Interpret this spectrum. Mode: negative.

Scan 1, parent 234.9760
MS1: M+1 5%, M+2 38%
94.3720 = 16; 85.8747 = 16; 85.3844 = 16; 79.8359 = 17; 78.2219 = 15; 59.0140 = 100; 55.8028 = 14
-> Reads as inorganic or metal-containing ion. This scan alone may not settle the call. Estimated probability 0.78. RT 504 s. CE 77.

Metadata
Organism or sample type: Escherichia coli
Mass spectrometer: Thermo Orbitrap Exploris 240
Sample: material: bacterial cell pellet; dose: 4x MIC; strain: clinical isolate; time: 0 h
Project: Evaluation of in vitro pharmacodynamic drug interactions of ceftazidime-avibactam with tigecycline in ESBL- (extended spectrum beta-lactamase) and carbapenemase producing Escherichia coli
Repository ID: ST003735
